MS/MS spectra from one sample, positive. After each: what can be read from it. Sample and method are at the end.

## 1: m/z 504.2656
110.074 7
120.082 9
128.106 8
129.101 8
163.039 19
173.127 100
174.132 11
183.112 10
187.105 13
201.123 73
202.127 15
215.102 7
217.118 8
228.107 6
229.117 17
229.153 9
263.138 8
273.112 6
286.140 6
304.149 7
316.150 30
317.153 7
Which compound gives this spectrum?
Best ion formula, uncertain: C21H38N5O9+. tR 161 s.
Structure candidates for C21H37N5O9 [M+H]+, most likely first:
CC(C)CC(NC(=O)C(N)C(C)C)C(=O)NC(CO)C(=O)NC(CCC(=O)O)C(=O)NCC(=O)O (6%)
CC(C)CC(NC(=O)CNC(=O)C(CC(=O)O)NC(=O)C(NC(=O)C(N)C(C)O)C(C)C)C(=O)O (in silico) (4%)
something else (90%)
Peaks:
163.039 = C9H7O3+
173.127 = C8H17N2O2+
183.112 = C9H15N2O2+
201.123 = C9H17N2O3+
215.102 = C9H15N2O4+
217.118 = C9H17N2O4+
229.153 = C11H21N2O3+
263.138 = C14H19N2O3+
286.140 = C12H20N3O5+
304.149 = C12H22N3O6+
316.150 = C13H22N3O6+

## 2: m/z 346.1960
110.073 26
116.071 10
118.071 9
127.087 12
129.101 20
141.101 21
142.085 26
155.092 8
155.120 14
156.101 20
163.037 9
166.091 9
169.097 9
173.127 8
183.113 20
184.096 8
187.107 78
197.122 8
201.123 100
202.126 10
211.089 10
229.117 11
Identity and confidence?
Best ion formula, uncertain: C15H28N3O6+. A better scan would help confirm this. tR 164 s.
Structure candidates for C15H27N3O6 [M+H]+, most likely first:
Val-Asp-Ile, CCC(C)C(NC(=O)C(CC(=O)O)NC(=O)C(N)C(C)C)C(=O)O (10%)
Asp-Val-Leu, CC(C)CC(NC(=O)C(NC(=O)C(N)CC(=O)O)C(C)C)C(=O)O (4%)
Leu-Asp-Val, CC(C)CC(N)C(=O)NC(CC(=O)O)C(=O)NC(C(=O)O)C(C)C (3%)
something else (83%)
Peaks:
116.071 = C5H10NO2+
127.087 = C6H11N2O+
142.085 = C7H12NO2+
156.101 = C8H14NO2+
169.097 = C8H13N2O2+
173.127 = C8H17N2O2+
183.113 = C9H15N2O2+
184.096 = C9H14NO3+
187.107 = C8H15N2O3+
201.123 = C9H17N2O3+
229.117 = C10H17N2O4+

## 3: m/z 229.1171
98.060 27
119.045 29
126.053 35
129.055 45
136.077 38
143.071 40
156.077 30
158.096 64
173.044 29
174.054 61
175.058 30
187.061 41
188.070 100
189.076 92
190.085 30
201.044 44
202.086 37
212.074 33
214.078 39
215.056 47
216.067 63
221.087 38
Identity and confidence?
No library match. No confident formula. tR 164 s.

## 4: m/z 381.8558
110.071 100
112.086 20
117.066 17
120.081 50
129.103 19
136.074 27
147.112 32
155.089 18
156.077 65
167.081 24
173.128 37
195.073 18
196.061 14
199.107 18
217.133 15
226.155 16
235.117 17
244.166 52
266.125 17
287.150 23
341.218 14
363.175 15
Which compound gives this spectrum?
Best ion formula, uncertain: C10H10Br2NOS2+. Some main peaks are unassigned, so the spectrum may be mixed. tR 166 s.

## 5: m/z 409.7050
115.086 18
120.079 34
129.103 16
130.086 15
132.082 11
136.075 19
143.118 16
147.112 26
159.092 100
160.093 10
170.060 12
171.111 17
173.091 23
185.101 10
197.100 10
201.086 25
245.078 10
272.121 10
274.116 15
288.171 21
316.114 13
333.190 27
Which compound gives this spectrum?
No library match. No confident formula. Small ions: 173.091 C7H13N2O3+, 147.112 C6H15N2O2+, 143.118 C7H15N2O+, 129.103 C6H13N2O+, 115.086 C5H11N2O+. tR 170 s.

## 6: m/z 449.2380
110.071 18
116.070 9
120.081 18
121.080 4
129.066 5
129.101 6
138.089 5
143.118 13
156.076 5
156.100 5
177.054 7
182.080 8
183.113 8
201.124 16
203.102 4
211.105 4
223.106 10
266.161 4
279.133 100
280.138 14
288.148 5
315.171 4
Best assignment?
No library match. No confident formula. Small ions: 143.118 C7H15N2O+, 120.081 C8H10N+, 116.070 C5H10NO2+. Commonly read as 120.081 (phenylalanine immonium), though other structures fit. tR 170 s.

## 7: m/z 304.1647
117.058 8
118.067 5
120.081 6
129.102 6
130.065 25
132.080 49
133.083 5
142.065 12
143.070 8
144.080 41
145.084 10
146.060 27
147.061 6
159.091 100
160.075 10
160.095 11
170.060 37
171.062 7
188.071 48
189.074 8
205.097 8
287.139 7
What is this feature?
[M+H]+ of C16H21N3O3; a weak lead is Val-trp, CC(C)C(N)C(=O)NC(Cc1c[nH]c2ccccc12)C(=O)O or something close to it. Class: Carboxylic acids and derivatives. tR 171 s.
Structure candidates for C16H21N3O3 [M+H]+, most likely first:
Val-trp, CC(C)C(N)C(=O)NC(Cc1c[nH]c2ccccc12)C(=O)O (58%)
2-(2-aminopentanoylamino)-3-(1H-indol-3-yl)propanoic acid, CCCC(N)C(=O)NC(Cc1c[nH]c2ccccc12)C(=O)O (7%)
tryptophylvaline, CC(C)C(NC(=O)C(N)Cc1c[nH]c2ccccc12)C(=O)O (4%)
something else (31%)
Peaks:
120.081 = C8H10N+
129.102 = C6H13N2O+
130.065 = C9H8N+
132.080 = C9H10N+
142.065 = C10H8N+
143.070 = C7H11O3+
144.080 = C10H10N+
146.060 = C9H8NO+
159.091 = C10H11N2+
160.075 = C10H10NO+
170.060 = C11H8NO+
188.071 = C11H10NO2+
205.097 = C11H13N2O2+ loss of C5H9NO
287.139 = C16H19N2O3+ loss of NH3

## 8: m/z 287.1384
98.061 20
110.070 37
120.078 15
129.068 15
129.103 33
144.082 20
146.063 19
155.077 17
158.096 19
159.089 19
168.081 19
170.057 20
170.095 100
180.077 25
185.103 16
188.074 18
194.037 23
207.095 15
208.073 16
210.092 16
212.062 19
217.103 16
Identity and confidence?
Likely formula C16H18N2O3 ([M+H]+, ion C16H19N2O3+). tR 172 s.

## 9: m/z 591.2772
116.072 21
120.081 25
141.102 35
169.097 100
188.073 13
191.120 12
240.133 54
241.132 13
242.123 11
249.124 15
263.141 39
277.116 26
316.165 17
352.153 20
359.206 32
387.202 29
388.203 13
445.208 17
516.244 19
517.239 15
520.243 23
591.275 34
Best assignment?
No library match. No confident formula. Precursor loses C2H5NO2 to 516.244. Small ions: 141.102 C7H13N2O+, 120.081 C8H10N+. Commonly read as 120.081 (phenylalanine immonium), though other structures fit. tR 173 s.

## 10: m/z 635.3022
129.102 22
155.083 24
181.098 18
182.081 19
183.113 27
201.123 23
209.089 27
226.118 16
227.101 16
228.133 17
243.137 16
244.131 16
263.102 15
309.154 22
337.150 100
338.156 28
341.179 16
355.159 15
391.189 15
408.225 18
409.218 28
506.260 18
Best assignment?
[M+H]+ of C29H42N6O10; a weak lead is CC(C)C(NC(=O)C(CCC(N)=O)NC(=O)C1CCCN1C(=O)C(N)CCC(=O)O)C(=O)NC(Cc1ccc(O)cc1)C(=O)O or something close to it. A better scan would help confirm this. tR 177 s.
Structure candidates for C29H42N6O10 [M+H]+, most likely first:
CC(C)C(NC(=O)C(CCC(N)=O)NC(=O)C1CCCN1C(=O)C(N)CCC(=O)O)C(=O)NC(Cc1ccc(O)cc1)C(=O)O (57%)
something else (43%)
Peaks:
129.102 = C6H13N2O+
182.081 = C9H12NO3+
183.113 = C9H15N2O2+
201.123 = C9H17N2O3+
226.118 = C10H16N3O3+
243.137 = C16H19O2+
391.189 = C25H27O4+
506.260 = C24H36N5O7+

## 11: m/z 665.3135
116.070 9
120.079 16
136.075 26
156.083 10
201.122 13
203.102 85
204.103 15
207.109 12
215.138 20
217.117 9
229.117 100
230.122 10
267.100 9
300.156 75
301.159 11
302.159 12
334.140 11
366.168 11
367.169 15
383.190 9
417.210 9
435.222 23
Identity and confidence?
Likely formula C30H44N6O11 ([M+H]+, ion C30H45N6O11+). Class: Polypeptides. tR 178 s.
Structure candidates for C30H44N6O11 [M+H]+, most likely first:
CC(C)CC(N)C(=O)NC(CC(=O)O)C(=O)NC(C)C(=O)NC(Cc1ccc(O)cc1)C(=O)N1CCCC1C(=O)NC(CO)C(=O)O (in silico) (10%)
something else (90%)
Peaks:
116.070 = C5H10NO2+
136.075 = C8H10NO+
207.109 = C6H15N4O4+
215.138 = C10H19N2O3+
217.117 = C9H17N2O4+
229.117 = C10H17N2O4+
334.140 = C16H20N3O5+

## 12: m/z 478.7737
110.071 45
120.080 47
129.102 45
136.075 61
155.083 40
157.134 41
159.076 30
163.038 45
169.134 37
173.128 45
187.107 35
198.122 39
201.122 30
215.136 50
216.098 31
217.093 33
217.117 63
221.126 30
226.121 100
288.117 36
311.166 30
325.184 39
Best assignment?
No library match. No confident formula. Small ions: 169.134 C9H17N2O+, 159.076 C6H11N2O3+, 157.134 C8H17N2O+, 120.080 C8H10N+. Commonly read as 120.080 (phenylalanine immonium), though other structures fit. tR 178 s.

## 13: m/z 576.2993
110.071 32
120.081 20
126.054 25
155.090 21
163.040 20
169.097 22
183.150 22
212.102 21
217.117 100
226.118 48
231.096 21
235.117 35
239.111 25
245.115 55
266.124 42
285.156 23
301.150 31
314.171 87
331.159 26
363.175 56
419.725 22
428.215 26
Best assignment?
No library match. No confident formula. Small ions: 120.081 C8H10N+. Commonly read as 120.081 (phenylalanine immonium), though other structures fit. tR 179 s.

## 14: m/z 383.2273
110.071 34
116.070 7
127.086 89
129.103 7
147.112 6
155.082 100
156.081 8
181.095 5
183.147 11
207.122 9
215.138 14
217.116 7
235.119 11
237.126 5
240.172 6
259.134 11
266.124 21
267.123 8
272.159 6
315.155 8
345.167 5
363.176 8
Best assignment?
Best ion formula, uncertain: C18H31N4O5+. tR 180 s.
Structure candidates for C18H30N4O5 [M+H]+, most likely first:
CCC(C)C(NC(=O)C1CCCN1C(=O)CN)C(=O)N1CCCC1C(=O)O (23%)
CC(C)CC(NC(=O)C1CCCN1C(=O)CN)C(=O)N1CCCC1C(=O)O (in silico) (4%)
something else (73%)
Peaks:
110.071 = C5H8N3+
116.070 = C5H10NO2+
127.086 = C6H11N2O+
129.103 = C6H13N2O+
147.112 = C6H15N2O2+
155.082 = C7H11N2O2+
156.081 = C11H10N+
215.138 = C10H19N2O3+
235.119 = C11H15N4O2+
259.134 = C16H19O3+
266.124 = C13H18N2O4+•
272.159 = C12H22N3O4+

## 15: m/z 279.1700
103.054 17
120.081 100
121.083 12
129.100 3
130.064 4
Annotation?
[M+H]+ of C15H22N2O3; a weak lead is 2-[[(2S)-2-amino-3-phenylpropanoyl]amino]hexanoic acid, CCCCC(NC(=O)C(N)Cc1ccccc1)C(=O)O or something close to it. Class: Carboxylic acids and derivatives. tR 183 s.
Peaks:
103.054 = C8H7+
120.081 = C8H10N+

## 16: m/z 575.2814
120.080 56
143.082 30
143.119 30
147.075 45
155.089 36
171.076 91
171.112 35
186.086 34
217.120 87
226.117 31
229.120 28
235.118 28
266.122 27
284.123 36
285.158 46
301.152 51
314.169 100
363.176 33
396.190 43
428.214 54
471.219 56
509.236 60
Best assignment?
Best ion formula, uncertain: C27H39N6O8+. The call may need more than this one scan. tR 185 s.
Structure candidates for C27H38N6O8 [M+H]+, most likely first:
NC(=O)CCC(NC(=O)C1CCCN1C(=O)C1CCCN1C(=O)C(N)Cc1ccccc1)C(=O)NC(CO)C(=O)O (14%)
something else (86%)
Peaks:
120.080 = C8H10N+
143.082 = C6H11N2O2+
147.075 = C5H11N2O3+
171.076 = C7H11N2O3+
171.112 = C8H15N2O2+
186.086 = C7H12N3O3+
217.120 = C10H13N6+
229.120 = C11H13N6+
284.123 = C12H18N3O5+
285.158 = C17H21N2O2+
314.169 = C14H24N3O5+
396.190 = C22H26N3O4+
428.214 = C18H30N5O7+
471.219 = C19H31N6O8+

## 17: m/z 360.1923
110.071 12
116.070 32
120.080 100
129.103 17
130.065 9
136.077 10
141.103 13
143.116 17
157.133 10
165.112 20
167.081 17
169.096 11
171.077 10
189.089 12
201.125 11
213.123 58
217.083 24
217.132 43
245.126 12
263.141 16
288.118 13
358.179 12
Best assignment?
Likely formula C19H25N3O4 ([M+H]+, ion C19H26N3O4+). A better scan would help confirm this. tR 186 s.
Structure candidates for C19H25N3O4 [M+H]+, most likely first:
Pro-Phe-Pro, O=C(NC(Cc1ccccc1)C(=O)N1CCCC1C(=O)O)C1CCCN1 (41%)
Phe-Pro-Pro, NC(Cc1ccccc1)C(=O)N1CCCC1C(=O)N1CCCC1C(=O)O (6%)
something else (53%)
Peaks:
110.071 = C5H8N3+
116.070 = C5H10NO2+
120.080 = C8H10N+
129.103 = C6H13N2O+
130.065 = C9H8N+
141.103 = C7H13N2O+
157.133 = C8H17N2O+
165.112 = C7H17O4+
167.081 = C8H11N2O2+
169.096 = C8H13N2O2+
171.077 = C7H11N2O3+
189.089 = C10H11N3O+•
201.125 = C12H15N3+•
213.123 = C10H17N2O3+
217.132 = C13H17N2O+
245.126 = C14H17N2O2+
263.141 = C17H17N3+•

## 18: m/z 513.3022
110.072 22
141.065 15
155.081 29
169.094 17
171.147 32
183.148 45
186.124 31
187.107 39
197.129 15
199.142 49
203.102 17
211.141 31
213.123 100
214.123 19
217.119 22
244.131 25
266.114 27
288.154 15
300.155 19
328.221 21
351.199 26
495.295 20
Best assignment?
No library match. No confident formula. tR 187 s.

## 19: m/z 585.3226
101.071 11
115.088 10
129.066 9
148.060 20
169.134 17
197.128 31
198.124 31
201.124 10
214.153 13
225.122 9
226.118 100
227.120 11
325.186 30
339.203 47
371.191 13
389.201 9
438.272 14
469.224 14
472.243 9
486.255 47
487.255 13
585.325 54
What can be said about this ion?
[M+H]+ of C26H44N6O9; a weak lead is CC(C)CC(NC(=O)C(CCC(N)=O)NC(=O)C1CCCN1C(=O)C(N)C(C)C)C(=O)NC(CCC(=O)O)C(=O)O or something close to it. Class: Polypeptides. tR 187 s.
Structure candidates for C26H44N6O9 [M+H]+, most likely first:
CC(C)CC(NC(=O)C(CCC(N)=O)NC(=O)C1CCCN1C(=O)C(N)C(C)C)C(=O)NC(CCC(=O)O)C(=O)O (21%)
CCC(C)C(NC(=O)C(CCC(N)=O)NC(=O)C1CCCN1C(=O)C(N)C(C)C)C(=O)NC(CCC(=O)O)C(=O)O (in silico) (4%)
something else (75%)
Peaks:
101.071 = C4H9N2O+
129.066 = C5H9N2O2+
148.060 = C5H10NO4+
169.134 = C9H17N2O+
197.128 = C10H17N2O2+
198.124 = C9H16N3O2+
201.124 = C9H17N2O3+
225.122 = C11H17N2O3+
226.118 = C10H16N3O3+
371.191 = C16H27N4O6+
389.201 = C16H29N4O7+
438.272 = C21H36N5O5+
472.243 = C25H34N3O6+
486.255 = C21H36N5O8+ loss of C5H9NO
585.325 = precursor

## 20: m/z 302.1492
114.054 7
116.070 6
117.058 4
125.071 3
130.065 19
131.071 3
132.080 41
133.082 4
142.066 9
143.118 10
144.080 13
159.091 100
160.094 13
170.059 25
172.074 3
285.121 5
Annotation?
Likely trp-pro, NC(Cc1c[nH]c2ccccc12)C(=O)N1CCCC1C(=O)O or a close isomer (C16H19N3O3, [M+H]+). Class: Carboxylic acids and derivatives. tR 191 s.
Structure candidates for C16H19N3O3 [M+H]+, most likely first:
trp-pro, NC(Cc1c[nH]c2ccccc12)C(=O)N1CCCC1C(=O)O (83%)
something else (17%)
Peaks:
114.054 = C5H8NO2+
116.070 = C5H10NO2+
130.065 = C9H8N+
132.080 = C9H10N+
142.066 = C10H8N+
143.118 = C7H15N2O+
144.080 = C10H10N+
159.091 = C10H11N2+
170.059 = C11H8NO+
285.121 = C16H17N2O3+ loss of NH3

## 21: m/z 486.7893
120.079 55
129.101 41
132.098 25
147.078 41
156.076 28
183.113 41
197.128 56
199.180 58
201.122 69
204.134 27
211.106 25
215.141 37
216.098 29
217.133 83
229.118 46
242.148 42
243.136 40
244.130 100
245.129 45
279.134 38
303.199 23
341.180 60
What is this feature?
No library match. No confident formula. tR 194 s.

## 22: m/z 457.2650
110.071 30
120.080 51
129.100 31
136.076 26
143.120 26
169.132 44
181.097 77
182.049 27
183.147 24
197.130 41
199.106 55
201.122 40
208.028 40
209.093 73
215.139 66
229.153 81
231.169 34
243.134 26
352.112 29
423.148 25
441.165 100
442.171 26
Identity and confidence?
Likely formula C21H36N4O7 ([M+H]+, ion C21H37N4O7+). A better scan would help confirm this. tR 199 s.
Peaks:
110.071 = C5H8N3+
120.080 = C8H10N+
136.076 = C8H10NO+
169.132 = C9H17N2O+
181.097 = C9H13N2O2+
199.106 = C9H15N2O3+
201.122 = C9H17N2O3+
209.093 = C10H13N2O3+
215.139 = C10H19N2O3+
229.153 = C11H21N2O3+
231.169 = C11H23N2O3+
243.134 = C11H19N2O4+

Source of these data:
The study covers: Homo sapiens, Rattus norvegicus
Acquired on: maXis
Preparation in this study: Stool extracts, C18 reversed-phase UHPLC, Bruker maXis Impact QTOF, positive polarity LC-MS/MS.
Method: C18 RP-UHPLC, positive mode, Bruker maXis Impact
Material: stool
Title: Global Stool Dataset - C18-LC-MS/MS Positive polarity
Keywords: Stool
